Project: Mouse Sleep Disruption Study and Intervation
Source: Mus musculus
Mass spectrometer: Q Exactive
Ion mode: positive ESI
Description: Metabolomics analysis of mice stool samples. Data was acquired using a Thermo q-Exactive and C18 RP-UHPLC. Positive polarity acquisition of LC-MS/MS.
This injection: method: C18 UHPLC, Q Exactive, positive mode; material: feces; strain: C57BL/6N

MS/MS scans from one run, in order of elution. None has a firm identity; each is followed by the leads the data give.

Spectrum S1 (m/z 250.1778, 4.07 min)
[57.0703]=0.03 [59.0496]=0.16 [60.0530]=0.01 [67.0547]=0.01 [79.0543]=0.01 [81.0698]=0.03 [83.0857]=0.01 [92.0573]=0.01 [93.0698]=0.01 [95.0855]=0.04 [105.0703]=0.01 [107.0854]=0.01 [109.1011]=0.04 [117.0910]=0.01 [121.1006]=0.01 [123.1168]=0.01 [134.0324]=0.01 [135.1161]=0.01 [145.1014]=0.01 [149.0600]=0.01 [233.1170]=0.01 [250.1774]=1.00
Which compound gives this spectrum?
[M+Na]+ of C13H25NO2; a weak lead is 13-aminotridec-8-enoic acid, NCCCCC=CCCCCCCC(=O)O or something close to it. Likely class: Fatty Acyls. This ion alone may not settle the call. (p = 0.61).
Peaks: 57.0703: C4H9+; 59.0496: C3H7O+; 67.0547: C5H7+; 79.0543: C6H7+; 81.0698: C6H9+; 83.0857: C6H11+; 93.0698: C7H9+; 95.0855: C7H11+; 105.0703: C8H9+; 107.0854: C8H11+; 109.1011: C8H13+; 117.0910: C6H13O2+; 121.1006: C9H13+; 123.1168: C9H15+; 135.1161: C10H15+; 145.1014: C11H13+; 250.1774: C13H25NNaO2+ (precursor)

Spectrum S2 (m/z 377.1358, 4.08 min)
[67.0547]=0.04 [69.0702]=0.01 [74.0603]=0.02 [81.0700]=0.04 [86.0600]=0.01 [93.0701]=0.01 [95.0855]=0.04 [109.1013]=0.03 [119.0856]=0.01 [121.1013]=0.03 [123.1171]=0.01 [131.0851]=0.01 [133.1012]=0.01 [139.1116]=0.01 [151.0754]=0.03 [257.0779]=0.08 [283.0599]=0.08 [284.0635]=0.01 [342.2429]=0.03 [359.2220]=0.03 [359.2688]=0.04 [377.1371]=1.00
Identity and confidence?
Fragments with one fitting formula: 133.1012 C10H13+, 131.0851 C10H11+, 123.1171 C9H15+, 121.1013 C9H13+, 119.0856 C9H11+, 109.1013 C8H13+, 95.0855 C7H11+, 93.0701 C7H9+, 86.0600 C4H8NO+, 81.0700 C6H9+, 74.0603 C3H8NO+, 69.0702 C5H9+, 67.0547 C5H7+.

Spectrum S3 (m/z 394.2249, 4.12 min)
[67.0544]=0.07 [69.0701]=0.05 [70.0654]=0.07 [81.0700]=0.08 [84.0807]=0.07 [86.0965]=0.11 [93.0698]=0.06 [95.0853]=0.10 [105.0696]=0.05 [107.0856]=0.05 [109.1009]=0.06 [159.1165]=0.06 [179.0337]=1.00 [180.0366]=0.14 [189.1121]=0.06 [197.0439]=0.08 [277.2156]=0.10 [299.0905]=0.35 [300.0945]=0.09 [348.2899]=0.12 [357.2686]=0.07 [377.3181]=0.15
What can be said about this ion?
Ion formula probably C18H36NO6S+. A better scan would help confirm this. (p = 0.72).
Peaks: 67.0544: C5H7+; 69.0701: C5H9+; 81.0700: C6H9+; 93.0698: C7H9+; 95.0853: C7H11+; 105.0696: C8H9+; 107.0856: C8H11+; 109.1009: C8H13+; 159.1165: C12H15+; 179.0337: C9H7O4+; 189.1121: C9H17O4+; 197.0439: C9H9O5+
